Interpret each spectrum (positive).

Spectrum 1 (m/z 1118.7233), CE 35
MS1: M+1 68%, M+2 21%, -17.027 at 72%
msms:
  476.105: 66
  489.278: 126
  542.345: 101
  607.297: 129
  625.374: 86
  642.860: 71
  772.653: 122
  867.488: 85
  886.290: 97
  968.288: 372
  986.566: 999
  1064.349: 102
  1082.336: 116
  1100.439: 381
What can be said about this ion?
Ion formula probably C60H96N9O11+. Another ion of the same compound would help confirm this. tR 14.1 min.
Peak assignments: m/z 867.488 C45H67N6O11+

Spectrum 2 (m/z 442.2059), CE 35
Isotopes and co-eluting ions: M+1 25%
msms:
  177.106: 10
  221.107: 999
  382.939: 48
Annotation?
Likely siloxane background ion. A better scan would help confirm this. tR 14.9 min.

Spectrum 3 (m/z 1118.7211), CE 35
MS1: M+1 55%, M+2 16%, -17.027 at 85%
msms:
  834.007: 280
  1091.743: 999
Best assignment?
Ion formula probably C60H96N9O11+. A better scan would help confirm this. Much of the strong signal is not assigned to this ion. tR 14.6 min.

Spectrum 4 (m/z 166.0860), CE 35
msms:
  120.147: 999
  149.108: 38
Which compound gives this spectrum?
Ion formula probably C9H12NO2+. A better scan would help confirm this. Much of the strong signal is not assigned to this ion. tR 14.6 min.

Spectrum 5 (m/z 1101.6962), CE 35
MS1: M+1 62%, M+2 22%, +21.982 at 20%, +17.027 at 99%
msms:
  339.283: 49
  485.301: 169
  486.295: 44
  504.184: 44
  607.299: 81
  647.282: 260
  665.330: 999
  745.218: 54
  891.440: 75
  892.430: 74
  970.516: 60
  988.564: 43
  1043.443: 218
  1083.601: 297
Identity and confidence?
[M+H]+ of C60H92N8O11; a weak lead is Aureobasidin A, CCC(C)C1NC(=O)C2CCCN2C(=O)C(Cc2ccccc2)N(C)C(=O)C(Cc2ccccc2)NC(=O)C(C(C)C)N(C)C(=O)C(C(C)CC)OC(=O)C(C(C)(C)O)N(C)C(=O)C(CC(C)C)NC(=O)C(C(C)C)N(C)C1=O or something close to it. A better scan would help confirm this. tR 13.7 min.
Possible structures for C60H92N8O11 [M+H]+ (probability): 0.52 Aureobasidin A, CCC(C)C1NC(=O)C2CCCN2C(=O)C(Cc2ccccc2)N(C)C(=O)C(Cc2ccccc2)NC(=O)C(C(C)C)N(C)C(=O)C(C(C)CC)OC(=O)C(C(C)(C)O)N(C)C(=O)C(CC(C)C)NC(=O)C(C(C)C)N(C)C1=O; 0.07 CCC(C)C1OC(=O)C(C(C)(C)O)N(C)C(=O)C(CC(C)C)NC(=O)C(C(C)C)N(C)C(=O)C(CC(C)C)NC(=O)C2CCCN2C(=O)C(Cc2ccccc2)N(C)C(=O)C(Cc2ccccc2)NC(=O)C(C(C)C)N(C)C1=O; 0.05 CCC(C)C1NC(=O)C2CCCN2C(=O)C(Cc2ccccc2)N(C)C(=O)C(Cc2ccccc2)NC(=O)C(C(C)C)N(C)C(=O)C(C(C)CC)OC(=O)C(C(O)CC)N(C)C(=O)C(CC(C)C)NC(=O)C(C(C)C)N(C)C1=O; 0.03 CCC(C)C1NC(=O)C2CCCN2C(=O)C(Cc2ccccc2)N(C)C(=O)C(Cc2ccccc2)NC(=O)C(C(C)C)N(C)C(=O)C(C(C)CC)OC(=O)C(C(C)CO)N(C)C(=O)C(CC(C)C)NC(=O)C(C(C)C)N(C)C1=O; 0.33 not listed
Peak assignments: m/z 339.283 C12H35N8O3+

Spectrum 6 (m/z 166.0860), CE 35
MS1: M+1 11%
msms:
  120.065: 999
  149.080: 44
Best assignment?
Ion formula probably C9H12NO2+. A better scan would help confirm this. Much of the strong signal is not assigned to this ion. tR 14.8 min.

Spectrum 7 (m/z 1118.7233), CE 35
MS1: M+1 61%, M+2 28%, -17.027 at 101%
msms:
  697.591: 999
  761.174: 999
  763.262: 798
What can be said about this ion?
Ion formula probably C60H96N9O11+. Another ion of the same compound would help confirm this. Much of the strong signal is not assigned to this ion. tR 13.7 min.

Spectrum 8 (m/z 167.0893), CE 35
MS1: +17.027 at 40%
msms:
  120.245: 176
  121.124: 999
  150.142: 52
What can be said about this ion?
Ion formula probably C9H12NO2+. The selected precursor is its M+1 isotope peak. tR 14.7 min.

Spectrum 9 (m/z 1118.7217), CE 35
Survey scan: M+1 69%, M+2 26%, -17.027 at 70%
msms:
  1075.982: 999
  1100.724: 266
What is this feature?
Ion formula probably C60H96N9O11+. A better scan would help confirm this. Much of the strong signal is not assigned to this ion. tR 14.4 min.

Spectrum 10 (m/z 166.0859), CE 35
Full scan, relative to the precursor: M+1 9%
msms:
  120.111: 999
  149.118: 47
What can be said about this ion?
Ion formula probably C9H12NO2+. Much of the strong signal is not assigned to this ion. tR 14.7 min.

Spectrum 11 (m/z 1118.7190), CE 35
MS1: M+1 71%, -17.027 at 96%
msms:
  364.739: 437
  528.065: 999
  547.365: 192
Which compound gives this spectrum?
Ion formula probably C60H96N9O11+. Another ion of the same compound would help confirm this. Much of the strong signal is not assigned to this ion. tR 13.8 min.

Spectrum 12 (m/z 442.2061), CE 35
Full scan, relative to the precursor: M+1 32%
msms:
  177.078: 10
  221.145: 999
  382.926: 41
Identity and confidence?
Likely siloxane background ion. A better scan would help confirm this. tR 14.9 min.

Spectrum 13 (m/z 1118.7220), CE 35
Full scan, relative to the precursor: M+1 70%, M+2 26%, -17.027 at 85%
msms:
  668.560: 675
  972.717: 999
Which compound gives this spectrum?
Ion formula probably C60H96N9O11+. Another ion of the same compound would help confirm this. tR 14.9 min.

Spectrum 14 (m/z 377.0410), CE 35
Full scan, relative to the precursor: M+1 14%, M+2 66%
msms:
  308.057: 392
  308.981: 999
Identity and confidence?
Likely inorganic or metal-containing ion. tR 13.6 min.

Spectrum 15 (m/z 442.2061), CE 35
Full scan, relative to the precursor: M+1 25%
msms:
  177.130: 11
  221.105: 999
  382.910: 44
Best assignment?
Likely siloxane background ion. A better scan would help confirm this. tR 14.9 min.

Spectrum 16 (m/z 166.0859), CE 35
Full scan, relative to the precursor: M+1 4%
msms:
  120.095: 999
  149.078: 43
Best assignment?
Ion formula probably C9H12NO2+. tR 14.7 min.

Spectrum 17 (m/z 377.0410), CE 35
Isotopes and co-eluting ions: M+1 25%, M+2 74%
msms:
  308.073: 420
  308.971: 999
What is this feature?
Likely inorganic or metal-containing ion. A better scan would help confirm this. tR 13.7 min.

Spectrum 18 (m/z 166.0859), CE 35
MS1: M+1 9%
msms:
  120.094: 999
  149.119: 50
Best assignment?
Ion formula probably C9H12NO2+. tR 14.7 min.

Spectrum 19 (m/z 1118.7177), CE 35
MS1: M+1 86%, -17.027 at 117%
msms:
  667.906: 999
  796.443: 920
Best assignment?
Ion formula probably C60H96N9O11+. Another ion of the same compound would help confirm this. Much of the strong signal is not assigned to this ion. tR 14.6 min.

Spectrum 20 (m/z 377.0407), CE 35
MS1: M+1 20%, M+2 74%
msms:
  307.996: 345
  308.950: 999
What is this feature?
Likely inorganic or metal-containing ion. A better scan would help confirm this. tR 13.7 min.

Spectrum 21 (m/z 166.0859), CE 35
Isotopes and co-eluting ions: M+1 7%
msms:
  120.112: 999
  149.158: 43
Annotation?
The ion is C9H12NO2+. Much of the strong signal is not assigned to this ion. tR 14.6 min.

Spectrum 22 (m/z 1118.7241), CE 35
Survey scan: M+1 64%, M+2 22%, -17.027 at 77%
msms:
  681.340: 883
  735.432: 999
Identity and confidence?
[M+NH4]+ of C60H92N8O11; probably Aureobasidin A, CCC(C)C1NC(=O)C2CCCN2C(=O)C(Cc2ccccc2)N(C)C(=O)C(Cc2ccccc2)NC(=O)C(C(C)C)N(C)C(=O)C(C(C)CC)OC(=O)C(C(C)(C)O)N(C)C(=O)C(CC(C)C)NC(=O)C(C(C)C)N(C)C1=O or a near isomer. A better scan would help confirm this. tR 14.4 min.
Possible structures for C60H92N8O11 [M+NH4]+ (probability): 0.74 Aureobasidin A, CCC(C)C1NC(=O)C2CCCN2C(=O)C(Cc2ccccc2)N(C)C(=O)C(Cc2ccccc2)NC(=O)C(C(C)C)N(C)C(=O)C(C(C)CC)OC(=O)C(C(C)(C)O)N(C)C(=O)C(CC(C)C)NC(=O)C(C(C)C)N(C)C1=O; 0.26 not listed

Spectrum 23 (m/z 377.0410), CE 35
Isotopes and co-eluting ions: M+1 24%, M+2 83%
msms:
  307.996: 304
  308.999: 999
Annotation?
Likely inorganic or metal-containing ion. A better scan would help confirm this. tR 13.7 min.

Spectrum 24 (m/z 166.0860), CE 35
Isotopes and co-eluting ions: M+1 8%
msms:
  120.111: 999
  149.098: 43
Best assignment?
The ion is C9H12NO2+. Much of the strong signal is not assigned to this ion. tR 14.6 min.

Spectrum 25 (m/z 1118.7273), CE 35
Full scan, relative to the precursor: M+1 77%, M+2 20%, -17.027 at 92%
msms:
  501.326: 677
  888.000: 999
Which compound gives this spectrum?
Ion formula probably C60H96N9O11+. Another ion of the same compound would help confirm this. Much of the strong signal is not assigned to this ion. tR 14.8 min.

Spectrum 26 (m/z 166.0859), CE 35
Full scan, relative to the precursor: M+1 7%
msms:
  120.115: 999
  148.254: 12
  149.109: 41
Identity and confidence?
Ion formula probably C9H12NO2+. A better scan would help confirm this. Much of the strong signal is not assigned to this ion. tR 14.7 min.

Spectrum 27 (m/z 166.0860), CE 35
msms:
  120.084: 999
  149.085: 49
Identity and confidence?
Ion formula probably C9H12NO2+. A better scan would help confirm this. tR 14.8 min.

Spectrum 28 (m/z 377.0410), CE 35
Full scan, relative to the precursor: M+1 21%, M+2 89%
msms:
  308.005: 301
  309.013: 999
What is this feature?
Likely inorganic or metal-containing ion. A better scan would help confirm this. tR 13.8 min.

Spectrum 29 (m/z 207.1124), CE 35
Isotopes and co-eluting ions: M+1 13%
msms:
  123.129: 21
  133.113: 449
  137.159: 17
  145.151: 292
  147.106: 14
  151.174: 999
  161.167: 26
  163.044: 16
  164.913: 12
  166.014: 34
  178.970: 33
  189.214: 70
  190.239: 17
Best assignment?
Ion formula probably C11H15N2O2+. Another ion of the same compound would help confirm this. Much of the strong signal is not assigned to this ion. tR 14.7 min.

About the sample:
Study organism: Brassica oleracea var. capitata
Acquired on: LTQ-FT (Thermo Fisher Scientific)
This injection: cultivar: Kanpachi; tissue: leaf; organism: Brassica oleracea var. capitata
Dataset: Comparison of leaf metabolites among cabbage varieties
